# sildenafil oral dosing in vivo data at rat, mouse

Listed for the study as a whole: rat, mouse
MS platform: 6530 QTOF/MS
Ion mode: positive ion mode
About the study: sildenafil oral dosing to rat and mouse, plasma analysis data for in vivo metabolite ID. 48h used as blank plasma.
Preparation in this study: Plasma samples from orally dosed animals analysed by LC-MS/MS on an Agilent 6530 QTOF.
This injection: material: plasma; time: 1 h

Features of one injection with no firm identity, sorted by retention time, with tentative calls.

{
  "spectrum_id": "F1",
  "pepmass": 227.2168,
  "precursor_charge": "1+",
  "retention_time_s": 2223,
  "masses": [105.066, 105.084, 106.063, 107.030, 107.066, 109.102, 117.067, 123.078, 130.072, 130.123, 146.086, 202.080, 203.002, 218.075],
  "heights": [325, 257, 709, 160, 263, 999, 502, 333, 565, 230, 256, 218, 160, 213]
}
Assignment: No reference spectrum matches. No confident formula.

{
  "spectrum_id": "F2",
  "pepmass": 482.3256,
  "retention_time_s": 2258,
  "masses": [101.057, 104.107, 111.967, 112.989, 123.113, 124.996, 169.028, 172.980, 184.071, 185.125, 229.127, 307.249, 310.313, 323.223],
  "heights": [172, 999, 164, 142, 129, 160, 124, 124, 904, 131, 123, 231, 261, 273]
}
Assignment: Ion formula probably C23H49NO7P+. This spectrum alone may not be enough to confirm it.

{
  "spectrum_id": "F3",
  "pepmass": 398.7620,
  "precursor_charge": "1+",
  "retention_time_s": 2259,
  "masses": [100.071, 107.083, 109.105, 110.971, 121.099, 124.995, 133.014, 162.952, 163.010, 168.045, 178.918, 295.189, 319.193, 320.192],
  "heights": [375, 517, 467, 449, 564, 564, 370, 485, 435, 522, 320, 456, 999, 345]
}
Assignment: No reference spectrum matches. No confident formula.

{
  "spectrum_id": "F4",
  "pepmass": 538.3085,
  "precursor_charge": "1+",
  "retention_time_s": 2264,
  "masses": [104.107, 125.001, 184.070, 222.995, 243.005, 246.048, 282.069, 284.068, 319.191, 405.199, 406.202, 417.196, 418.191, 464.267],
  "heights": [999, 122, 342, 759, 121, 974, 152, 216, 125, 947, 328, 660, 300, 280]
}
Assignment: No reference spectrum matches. No confident formula. Small ions: 104.107 C5H14NO+. Often a marker: 104.107 (choline); isomers are possible.

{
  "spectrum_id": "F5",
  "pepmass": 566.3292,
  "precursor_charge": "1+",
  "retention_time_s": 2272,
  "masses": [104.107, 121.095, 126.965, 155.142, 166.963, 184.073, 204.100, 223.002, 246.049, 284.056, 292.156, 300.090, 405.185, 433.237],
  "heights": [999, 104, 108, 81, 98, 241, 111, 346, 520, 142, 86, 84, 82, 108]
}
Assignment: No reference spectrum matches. No confident formula. Small ions: 104.107 C5H14NO+. Often a marker: 104.107 (choline); isomers are possible.

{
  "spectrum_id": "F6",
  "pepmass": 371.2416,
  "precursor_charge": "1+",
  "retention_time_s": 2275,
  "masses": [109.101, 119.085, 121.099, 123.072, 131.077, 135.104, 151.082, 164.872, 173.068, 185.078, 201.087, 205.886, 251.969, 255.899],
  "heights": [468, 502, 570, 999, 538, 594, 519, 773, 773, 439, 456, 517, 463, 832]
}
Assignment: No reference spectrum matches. No confident formula. Small ions: 109.101 C8H13+.

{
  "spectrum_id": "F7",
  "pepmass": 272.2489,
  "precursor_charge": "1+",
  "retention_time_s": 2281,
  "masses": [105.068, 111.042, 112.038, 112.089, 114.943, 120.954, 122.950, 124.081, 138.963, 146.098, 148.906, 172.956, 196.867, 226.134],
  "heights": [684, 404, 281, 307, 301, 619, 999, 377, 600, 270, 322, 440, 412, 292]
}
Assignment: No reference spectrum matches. No confident formula.

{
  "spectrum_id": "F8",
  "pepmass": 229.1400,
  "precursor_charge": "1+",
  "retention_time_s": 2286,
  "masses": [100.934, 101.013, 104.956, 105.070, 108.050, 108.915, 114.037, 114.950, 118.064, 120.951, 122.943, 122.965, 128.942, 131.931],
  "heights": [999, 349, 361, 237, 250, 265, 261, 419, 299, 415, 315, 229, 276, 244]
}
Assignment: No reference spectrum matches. No confident formula.

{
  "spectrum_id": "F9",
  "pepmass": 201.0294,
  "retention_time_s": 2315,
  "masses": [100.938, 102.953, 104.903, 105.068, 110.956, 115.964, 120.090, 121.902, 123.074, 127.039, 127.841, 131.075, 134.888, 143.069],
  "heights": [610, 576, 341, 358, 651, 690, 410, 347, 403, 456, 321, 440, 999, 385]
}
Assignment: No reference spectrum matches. No confident formula. Small ions: 127.039 C6H7O3+.

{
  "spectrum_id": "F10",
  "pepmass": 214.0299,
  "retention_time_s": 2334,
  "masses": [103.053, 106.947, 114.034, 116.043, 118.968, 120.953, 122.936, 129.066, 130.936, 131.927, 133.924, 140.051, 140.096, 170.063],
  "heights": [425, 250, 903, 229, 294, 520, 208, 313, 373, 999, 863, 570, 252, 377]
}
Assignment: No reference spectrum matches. No confident formula.

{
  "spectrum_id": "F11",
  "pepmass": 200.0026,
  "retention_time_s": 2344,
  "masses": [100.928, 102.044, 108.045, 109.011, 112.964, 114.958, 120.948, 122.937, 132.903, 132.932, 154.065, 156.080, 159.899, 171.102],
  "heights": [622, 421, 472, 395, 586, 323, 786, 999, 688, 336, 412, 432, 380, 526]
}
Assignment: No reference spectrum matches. No confident formula. Small ions: 108.045 C6H6NO+.

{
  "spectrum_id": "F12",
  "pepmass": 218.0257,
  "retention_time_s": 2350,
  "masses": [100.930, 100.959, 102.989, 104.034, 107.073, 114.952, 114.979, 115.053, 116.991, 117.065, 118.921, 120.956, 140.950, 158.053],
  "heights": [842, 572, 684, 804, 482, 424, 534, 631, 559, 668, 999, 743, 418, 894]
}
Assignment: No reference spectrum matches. No confident formula. Small ions: 104.034 C3H6NO3+.

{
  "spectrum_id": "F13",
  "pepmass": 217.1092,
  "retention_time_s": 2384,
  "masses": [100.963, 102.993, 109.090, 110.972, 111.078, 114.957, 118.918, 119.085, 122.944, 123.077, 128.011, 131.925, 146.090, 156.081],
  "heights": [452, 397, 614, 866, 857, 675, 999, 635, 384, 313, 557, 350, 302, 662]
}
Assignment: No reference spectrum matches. No confident formula. Small ions: 156.081 C11H10N+.

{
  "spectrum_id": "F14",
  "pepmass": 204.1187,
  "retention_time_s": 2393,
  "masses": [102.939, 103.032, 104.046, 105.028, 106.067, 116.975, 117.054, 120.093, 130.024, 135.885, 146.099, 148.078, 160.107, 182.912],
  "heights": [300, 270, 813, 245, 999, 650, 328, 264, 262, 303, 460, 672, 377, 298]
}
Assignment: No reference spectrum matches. No confident formula.

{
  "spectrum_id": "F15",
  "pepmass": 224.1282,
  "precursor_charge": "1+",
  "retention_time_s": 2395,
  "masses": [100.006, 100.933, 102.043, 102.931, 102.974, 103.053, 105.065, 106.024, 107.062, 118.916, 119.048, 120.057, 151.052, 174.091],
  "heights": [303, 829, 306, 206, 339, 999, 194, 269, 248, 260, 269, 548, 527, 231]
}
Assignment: Ion formula probably C12H18NO3+. A better scan would help confirm this. Much of the strong signal is not assigned to this ion.
